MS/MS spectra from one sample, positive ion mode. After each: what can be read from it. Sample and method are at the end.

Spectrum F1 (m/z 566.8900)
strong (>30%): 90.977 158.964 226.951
Reads as inorganic or metal-containing ion. Confidence 0.80. Retention time: 161 s.

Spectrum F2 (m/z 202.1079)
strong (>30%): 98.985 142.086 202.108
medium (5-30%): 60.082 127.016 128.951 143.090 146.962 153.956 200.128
C9H16NO4+; most likely C9H15NO4 as [M+H]+. No structure assigned. Retention time: 194 s.

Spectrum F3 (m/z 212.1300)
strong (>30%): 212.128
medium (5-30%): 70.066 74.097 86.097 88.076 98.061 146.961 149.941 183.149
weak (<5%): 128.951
Fragments with one fitting formula: 98.061 C5H8NO+, 88.076 C4H10NO+, 86.097 C5H12N+, 74.097 C4H12N+, 70.066 C4H8N+. No confident formula. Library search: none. Retention time: 200 s.

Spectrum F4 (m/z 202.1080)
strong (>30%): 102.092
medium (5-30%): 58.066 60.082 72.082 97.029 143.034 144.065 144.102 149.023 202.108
Tentative composition C9H16NO4+. This scan alone may not settle the call. Confidence 0.88. Retention time: 182 s.
Annotated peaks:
- m/z 58.066 C3H8N+
- m/z 60.082 C3H10N+
- m/z 72.082 C4H10N+
- m/z 97.029 C5H5O2+
- m/z 102.092 C5H12NO+
- m/z 143.034 C6H7O4+ loss of C3H9N
- m/z 144.065 C6H10NO3+ loss of C3H6O
- m/z 144.102 C7H14NO2+ loss of C2H2O2
- m/z 202.108 C9H16NO4+ precursor
Chance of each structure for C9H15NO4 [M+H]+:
- [(2R,3R)-2,3-dicarboxycyclopropyl]methyl-trimethylazanium, C[N+](C)(C)CC1C(C(=O)[O-])C1C(=O)O (13%)
- something else (87%)

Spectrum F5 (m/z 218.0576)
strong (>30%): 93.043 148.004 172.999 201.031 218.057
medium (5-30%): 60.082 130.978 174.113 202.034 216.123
Precursor loses NH3 to 201.031, C2H7N to 172.999. No confident formula. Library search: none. Retention time: 195 s.

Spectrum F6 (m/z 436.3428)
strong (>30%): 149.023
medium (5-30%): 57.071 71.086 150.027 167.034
C26H46NO4+; most likely C26H42O4 as [M+NH4]+. No structure assigned. Class: Benzene and substituted derivatives. Confidence 0.92. Retention time: 138 s.
Annotated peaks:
- m/z 57.071 C4H9+
- m/z 71.086 C5H11+
- m/z 149.023 C8H5O3+
- m/z 167.034 C8H7O4+
Chance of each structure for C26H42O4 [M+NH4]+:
- Dinonyl phthalate, CCCCCCCCCOC(=O)c1ccccc1C(=O)OCCCCCCCCC (11%)
- Octyl decyl phthalate, CCCCCCCCCCOC(=O)c1ccccc1C(=O)OCCCCCCCC (5%)
- 1-O-heptyl 2-O-undecyl benzene-1,2-dicarboxylate, CCCCCCCCCCCOC(=O)c1ccccc1C(=O)OCCCCCCC (4%)
- bis(2-ethylheptyl) benzene-1,2-dicarboxylate, CCCCCC(CC)COC(=O)c1ccccc1C(=O)OCC(CC)CCCCC (3%)
- something else (77%)

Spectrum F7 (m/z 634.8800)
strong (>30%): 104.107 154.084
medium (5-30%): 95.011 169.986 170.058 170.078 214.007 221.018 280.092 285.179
Reads as inorganic or metal-containing ion. This scan alone may not settle the call. Confidence 0.64. Retention time: 169 s.

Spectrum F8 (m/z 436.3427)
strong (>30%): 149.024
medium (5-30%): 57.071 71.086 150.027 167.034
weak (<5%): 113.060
C26H46NO4+; most likely C26H42O4 as [M+NH4]+. No structure assigned. Class: Benzene and substituted derivatives. Confidence 0.92. Retention time: 139 s.
Annotated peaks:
- m/z 57.071 C4H9+
- m/z 71.086 C5H11+
- m/z 113.060 C6H9O2+
- m/z 149.024 C8H5O3+
- m/z 167.034 C8H7O4+
Chance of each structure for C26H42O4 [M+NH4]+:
- Dinonyl phthalate, CCCCCCCCCOC(=O)c1ccccc1C(=O)OCCCCCCCCC (11%)
- Octyl decyl phthalate, CCCCCCCCCCOC(=O)c1ccccc1C(=O)OCCCCCCCC (5%)
- 1-O-heptyl 2-O-undecyl benzene-1,2-dicarboxylate, CCCCCCCCCCCOC(=O)c1ccccc1C(=O)OCCCCCCC (4%)
- bis(2-ethylheptyl) benzene-1,2-dicarboxylate, CCCCCC(CC)COC(=O)c1ccccc1C(=O)OCC(CC)CCCCC (3%)
- something else (77%)

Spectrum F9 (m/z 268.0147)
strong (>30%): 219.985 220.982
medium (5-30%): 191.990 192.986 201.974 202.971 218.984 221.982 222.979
Reads as inorganic or metal-containing ion. Confidence 0.80. Retention time: 152 s.

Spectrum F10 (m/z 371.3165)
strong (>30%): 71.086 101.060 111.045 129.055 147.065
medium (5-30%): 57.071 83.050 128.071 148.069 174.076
Likely Di(2-ethylhexyl) adipate, CCCCC(CC)COC(=O)CCCCC(=O)OCC(CC)CCCC (C22H42O4, [M+H]+). Class: Fatty Acyls. Confidence 0.88. Retention time: 192 s.
Annotated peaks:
- m/z 57.071 C4H9+ from *CCCC
- m/z 71.086 C5H11+
- m/z 83.050 C5H7O+
- m/z 101.060 C5H9O2+
- m/z 111.045 C6H7O2+
- m/z 129.055 C6H9O3+
- m/z 147.065 C6H11O4+
Chance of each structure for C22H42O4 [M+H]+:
- Di(2-ethylhexyl) adipate, CCCCC(CC)COC(=O)CCCCC(=O)OCC(CC)CCCC (88%)
- something else (12%)

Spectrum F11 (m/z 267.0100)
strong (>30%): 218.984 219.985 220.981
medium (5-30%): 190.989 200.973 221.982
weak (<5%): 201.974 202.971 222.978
Reads as inorganic or metal-containing ion. Confidence 0.80. Retention time: 150 s.

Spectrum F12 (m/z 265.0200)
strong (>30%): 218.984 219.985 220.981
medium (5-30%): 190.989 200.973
Reads as inorganic or metal-containing ion. Confidence 0.80. Retention time: 149 s.

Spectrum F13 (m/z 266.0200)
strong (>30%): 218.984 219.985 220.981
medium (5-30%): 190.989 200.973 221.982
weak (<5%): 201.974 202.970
Reads as inorganic or metal-containing ion. Confidence 0.80. Retention time: 150 s.

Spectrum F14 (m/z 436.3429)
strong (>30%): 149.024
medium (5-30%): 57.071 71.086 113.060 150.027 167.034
C26H46NO4+; most likely C26H42O4 as [M+NH4]+. No structure assigned. Class: Benzene and substituted derivatives. Confidence 0.92. Retention time: 122 s.
Annotated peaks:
- m/z 57.071 C4H9+
- m/z 71.086 C5H11+
- m/z 113.060 C6H9O2+
- m/z 149.024 C8H5O3+
- m/z 167.034 C8H7O4+
Chance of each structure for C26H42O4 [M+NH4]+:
- Dinonyl phthalate, CCCCCCCCCOC(=O)c1ccccc1C(=O)OCCCCCCCCC (11%)
- Octyl decyl phthalate, CCCCCCCCCCOC(=O)c1ccccc1C(=O)OCCCCCCCC (5%)
- 1-O-heptyl 2-O-undecyl benzene-1,2-dicarboxylate, CCCCCCCCCCCOC(=O)c1ccccc1C(=O)OCCCCCCC (4%)
- bis(2-ethylheptyl) benzene-1,2-dicarboxylate, CCCCCC(CC)COC(=O)c1ccccc1C(=O)OCC(CC)CCCCC (3%)
- something else (77%)

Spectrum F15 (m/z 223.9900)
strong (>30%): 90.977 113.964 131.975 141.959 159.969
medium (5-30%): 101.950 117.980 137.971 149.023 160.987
Reads as inorganic or metal-containing ion. Confidence 0.80. Retention time: 158 s.

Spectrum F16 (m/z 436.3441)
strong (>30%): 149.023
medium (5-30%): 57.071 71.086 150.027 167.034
C26H46NO4+; most likely C26H42O4 as [M+NH4]+. No structure assigned. Class: Benzene and substituted derivatives. Confidence 0.92. Retention time: 94 s.
Annotated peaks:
- m/z 57.071 C4H9+
- m/z 71.086 C5H11+
- m/z 149.023 C8H5O3+
- m/z 167.034 C8H7O4+
Chance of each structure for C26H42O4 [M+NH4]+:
- Dinonyl phthalate, CCCCCCCCCOC(=O)c1ccccc1C(=O)OCCCCCCCCC (11%)
- Octyl decyl phthalate, CCCCCCCCCCOC(=O)c1ccccc1C(=O)OCCCCCCCC (5%)
- 1-O-heptyl 2-O-undecyl benzene-1,2-dicarboxylate, CCCCCCCCCCCOC(=O)c1ccccc1C(=O)OCCCCCCC (4%)
- bis(2-ethylheptyl) benzene-1,2-dicarboxylate, CCCCCC(CC)COC(=O)c1ccccc1C(=O)OCC(CC)CCCCC (3%)
- something else (77%)

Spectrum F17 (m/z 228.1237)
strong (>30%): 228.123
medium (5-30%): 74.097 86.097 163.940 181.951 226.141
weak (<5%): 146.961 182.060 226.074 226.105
Tentative composition C11H18NO4+. The call may need more than this one scan. Retention time: 188 s.

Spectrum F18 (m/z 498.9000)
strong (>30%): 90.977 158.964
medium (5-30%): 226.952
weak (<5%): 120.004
Likely salt cluster ion: C7H3O10F6Na6+. Confidence 0.96. Retention time: 167 s.

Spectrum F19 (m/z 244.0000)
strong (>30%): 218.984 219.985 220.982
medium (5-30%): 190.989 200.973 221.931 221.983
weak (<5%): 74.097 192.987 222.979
Reads as inorganic or metal-containing ion. Confidence 0.80. Retention time: 157 s.

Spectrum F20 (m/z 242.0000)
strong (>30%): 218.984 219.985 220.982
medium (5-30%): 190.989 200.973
Reads as inorganic or metal-containing ion. Confidence 0.80. Retention time: 149 s.

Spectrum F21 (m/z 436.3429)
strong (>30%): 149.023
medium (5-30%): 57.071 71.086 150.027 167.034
C26H46NO4+; most likely C26H42O4 as [M+NH4]+. No structure assigned. Class: Benzene and substituted derivatives. Confidence 0.92. Retention time: 103 s.
Annotated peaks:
- m/z 57.071 C4H9+
- m/z 71.086 C5H11+
- m/z 149.023 C8H5O3+
- m/z 167.034 C8H7O4+
Chance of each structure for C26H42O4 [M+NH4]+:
- Dinonyl phthalate, CCCCCCCCCOC(=O)c1ccccc1C(=O)OCCCCCCCCC (11%)
- Octyl decyl phthalate, CCCCCCCCCCOC(=O)c1ccccc1C(=O)OCCCCCCCC (5%)
- 1-O-heptyl 2-O-undecyl benzene-1,2-dicarboxylate, CCCCCCCCCCCOC(=O)c1ccccc1C(=O)OCCCCCCC (4%)
- bis(2-ethylheptyl) benzene-1,2-dicarboxylate, CCCCCC(CC)COC(=O)c1ccccc1C(=O)OCC(CC)CCCCC (3%)
- something else (77%)

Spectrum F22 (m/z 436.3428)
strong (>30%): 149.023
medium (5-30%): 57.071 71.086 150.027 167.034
C26H46NO4+; most likely C26H42O4 as [M+NH4]+. No structure assigned. Class: Benzene and substituted derivatives. Confidence 0.92. Retention time: 98 s.
Annotated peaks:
- m/z 57.071 C4H9+
- m/z 71.086 C5H11+
- m/z 149.023 C8H5O3+
- m/z 167.034 C8H7O4+
Chance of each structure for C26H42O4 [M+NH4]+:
- Dinonyl phthalate, CCCCCCCCCOC(=O)c1ccccc1C(=O)OCCCCCCCCC (11%)
- Octyl decyl phthalate, CCCCCCCCCCOC(=O)c1ccccc1C(=O)OCCCCCCCC (5%)
- 1-O-heptyl 2-O-undecyl benzene-1,2-dicarboxylate, CCCCCCCCCCCOC(=O)c1ccccc1C(=O)OCCCCCCC (4%)
- bis(2-ethylheptyl) benzene-1,2-dicarboxylate, CCCCCC(CC)COC(=O)c1ccccc1C(=O)OCC(CC)CCCCC (3%)
- something else (77%)

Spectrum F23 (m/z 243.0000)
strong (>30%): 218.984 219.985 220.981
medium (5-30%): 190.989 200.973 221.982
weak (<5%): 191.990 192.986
Reads as inorganic or metal-containing ion. Confidence 0.80. Retention time: 150 s.

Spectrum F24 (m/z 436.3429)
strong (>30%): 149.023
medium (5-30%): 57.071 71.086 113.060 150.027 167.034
C26H46NO4+; most likely C26H42O4 as [M+NH4]+. No structure assigned. Class: Benzene and substituted derivatives. Confidence 0.91. Retention time: 128 s.
Annotated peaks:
- m/z 57.071 C4H9+
- m/z 71.086 C5H11+
- m/z 113.060 C6H9O2+
- m/z 149.023 C8H5O3+
- m/z 167.034 C8H7O4+
Chance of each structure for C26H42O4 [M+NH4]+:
- Dinonyl phthalate, CCCCCCCCCOC(=O)c1ccccc1C(=O)OCCCCCCCCC (11%)
- Octyl decyl phthalate, CCCCCCCCCCOC(=O)c1ccccc1C(=O)OCCCCCCCC (5%)
- 1-O-heptyl 2-O-undecyl benzene-1,2-dicarboxylate, CCCCCCCCCCCOC(=O)c1ccccc1C(=O)OCCCCCCC (4%)
- bis(2-ethylheptyl) benzene-1,2-dicarboxylate, CCCCCC(CC)COC(=O)c1ccccc1C(=O)OCC(CC)CCCCC (3%)
- something else (77%)

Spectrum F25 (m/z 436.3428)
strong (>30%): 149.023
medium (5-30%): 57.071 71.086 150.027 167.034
C26H46NO4+; most likely C26H42O4 as [M+NH4]+. No structure assigned. Class: Benzene and substituted derivatives. Confidence 0.92. Retention time: 114 s.
Annotated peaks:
- m/z 57.071 C4H9+
- m/z 71.086 C5H11+
- m/z 149.023 C8H5O3+
- m/z 167.034 C8H7O4+
Chance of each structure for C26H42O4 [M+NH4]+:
- Dinonyl phthalate, CCCCCCCCCOC(=O)c1ccccc1C(=O)OCCCCCCCCC (11%)
- Octyl decyl phthalate, CCCCCCCCCCOC(=O)c1ccccc1C(=O)OCCCCCCCC (5%)
- 1-O-heptyl 2-O-undecyl benzene-1,2-dicarboxylate, CCCCCCCCCCCOC(=O)c1ccccc1C(=O)OCCCCCCC (4%)
- bis(2-ethylheptyl) benzene-1,2-dicarboxylate, CCCCCC(CC)COC(=O)c1ccccc1C(=O)OCC(CC)CCCCC (3%)
- something else (77%)

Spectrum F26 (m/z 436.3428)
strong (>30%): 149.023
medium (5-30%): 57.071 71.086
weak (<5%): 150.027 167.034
C26H46NO4+; most likely C26H42O4 as [M+NH4]+. No structure assigned. Class: Benzene and substituted derivatives. Confidence 0.92. Retention time: 203 s.
Annotated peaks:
- m/z 57.071 C4H9+
- m/z 71.086 C5H11+
- m/z 149.023 C8H5O3+
Chance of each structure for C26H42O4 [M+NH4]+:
- Dinonyl phthalate, CCCCCCCCCOC(=O)c1ccccc1C(=O)OCCCCCCCCC (11%)
- Octyl decyl phthalate, CCCCCCCCCCOC(=O)c1ccccc1C(=O)OCCCCCCCC (5%)
- 1-O-heptyl 2-O-undecyl benzene-1,2-dicarboxylate, CCCCCCCCCCCOC(=O)c1ccccc1C(=O)OCCCCCCC (4%)
- bis(2-ethylheptyl) benzene-1,2-dicarboxylate, CCCCCC(CC)COC(=O)c1ccccc1C(=O)OCC(CC)CCCCC (3%)
- something else (77%)

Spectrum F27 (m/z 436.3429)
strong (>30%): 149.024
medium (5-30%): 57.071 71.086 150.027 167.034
C26H46NO4+; most likely C26H42O4 as [M+NH4]+. No structure assigned. Class: Benzene and substituted derivatives. Confidence 0.92. Retention time: 109 s.
Annotated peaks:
- m/z 57.071 C4H9+
- m/z 71.086 C5H11+
- m/z 149.024 C8H5O3+
- m/z 167.034 C8H7O4+
Chance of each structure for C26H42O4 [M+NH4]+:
- Dinonyl phthalate, CCCCCCCCCOC(=O)c1ccccc1C(=O)OCCCCCCCCC (11%)
- Octyl decyl phthalate, CCCCCCCCCCOC(=O)c1ccccc1C(=O)OCCCCCCCC (5%)
- 1-O-heptyl 2-O-undecyl benzene-1,2-dicarboxylate, CCCCCCCCCCCOC(=O)c1ccccc1C(=O)OCCCCCCC (4%)
- bis(2-ethylheptyl) benzene-1,2-dicarboxylate, CCCCCC(CC)COC(=O)c1ccccc1C(=O)OCC(CC)CCCCC (3%)
- something else (77%)

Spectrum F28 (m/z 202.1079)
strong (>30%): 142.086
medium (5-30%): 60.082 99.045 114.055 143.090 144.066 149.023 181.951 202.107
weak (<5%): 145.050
Tentative composition C9H16NO4+. Confidence 0.83. Retention time: 195 s.
Annotated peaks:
- m/z 60.082 C3H10N+
- m/z 99.045 C5H7O2+
- m/z 114.055 C5H8NO2+ loss of C4H8O2
- m/z 142.086 C7H12NO2+ loss of C2H4O2
- m/z 144.066 C6H10NO3+ loss of C3H6O
- m/z 145.050 C6H9O4+ loss of C3H7N
- m/z 202.107 C9H16NO4+ precursor

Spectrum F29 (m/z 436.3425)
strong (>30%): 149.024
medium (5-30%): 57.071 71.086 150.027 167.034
C26H46NO4+; most likely C26H42O4 as [M+NH4]+. No structure assigned. Class: Benzene and substituted derivatives. Confidence 0.92. Retention time: 132 s.
Annotated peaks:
- m/z 57.071 C4H9+
- m/z 71.086 C5H11+
- m/z 149.024 C8H5O3+
- m/z 167.034 C8H7O4+
Chance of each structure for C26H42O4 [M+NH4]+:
- Dinonyl phthalate, CCCCCCCCCOC(=O)c1ccccc1C(=O)OCCCCCCCCC (11%)
- Octyl decyl phthalate, CCCCCCCCCCOC(=O)c1ccccc1C(=O)OCCCCCCCC (5%)
- 1-O-heptyl 2-O-undecyl benzene-1,2-dicarboxylate, CCCCCCCCCCCOC(=O)c1ccccc1C(=O)OCCCCCCC (4%)
- bis(2-ethylheptyl) benzene-1,2-dicarboxylate, CCCCCC(CC)COC(=O)c1ccccc1C(=O)OCC(CC)CCCCC (3%)
- something else (77%)

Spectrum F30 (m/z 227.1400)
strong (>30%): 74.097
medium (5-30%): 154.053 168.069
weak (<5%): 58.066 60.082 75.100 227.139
Fragments with one fitting formula: 74.097 C4H12N+. Formula candidates: C11H19N2O3+ (score 0.32, explains 67%). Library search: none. Retention time: 178 s.

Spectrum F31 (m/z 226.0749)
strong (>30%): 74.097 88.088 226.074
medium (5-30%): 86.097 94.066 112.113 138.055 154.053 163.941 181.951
Fragments with one fitting formula: 94.066 C6H8N+, 88.088 C3H10N3+, 86.097 C5H12N+, 74.097 C4H12N+. No confident formula. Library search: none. Retention time: 183 s.

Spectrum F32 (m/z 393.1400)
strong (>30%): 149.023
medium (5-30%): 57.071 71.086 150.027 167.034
Fragments with one fitting formula: 71.086 C5H11+, 57.071 C4H9+. No confident formula. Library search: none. Retention time: 179 s.

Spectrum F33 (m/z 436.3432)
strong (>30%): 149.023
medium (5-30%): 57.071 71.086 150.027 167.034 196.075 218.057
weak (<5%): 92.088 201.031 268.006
Likely Diisononyl phthalate, CC(C)CCCCCCOC(=O)c1ccccc1C(=O)OCCCCCCC(C)C or a close isomer (C26H42O4, [M+NH4]+). Class: Benzene and substituted derivatives. This scan alone may not settle the call. Confidence 0.75. Retention time: 197 s.
Annotated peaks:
- m/z 57.071 C4H9+
- m/z 71.086 C5H11+
- m/z 149.023 C8H5O3+
- m/z 167.034 C8H7O4+
Chance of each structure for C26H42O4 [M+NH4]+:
- Diisononyl phthalate, CC(C)CCCCCCOC(=O)c1ccccc1C(=O)OCCCCCCC(C)C (75%)
- Bis(3,5,5-trimethylhexyl) phthalate, CC(CCOC(=O)c1ccccc1C(=O)OCCC(C)CC(C)(C)C)CC(C)(C)C (5%)
- Dinonyl phthalate, CCCCCCCCCOC(=O)c1ccccc1C(=O)OCCCCCCCCC (3%)
- something else (17%)

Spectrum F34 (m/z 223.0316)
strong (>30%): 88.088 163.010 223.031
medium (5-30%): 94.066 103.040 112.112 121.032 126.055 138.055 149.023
Precursor loses C2H4O2 to 163.010. Fragments with one fitting formula: 103.040 C4H7O3+. No confident formula. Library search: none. Retention time: 182 s.

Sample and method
Sample origin: Theonella swinhoei
MS platform: Q Exactive
Study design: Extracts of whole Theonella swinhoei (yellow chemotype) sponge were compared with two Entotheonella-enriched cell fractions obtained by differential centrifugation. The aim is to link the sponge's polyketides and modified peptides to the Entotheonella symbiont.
Material: whole sponge
Strain: yellow chemotype
Study: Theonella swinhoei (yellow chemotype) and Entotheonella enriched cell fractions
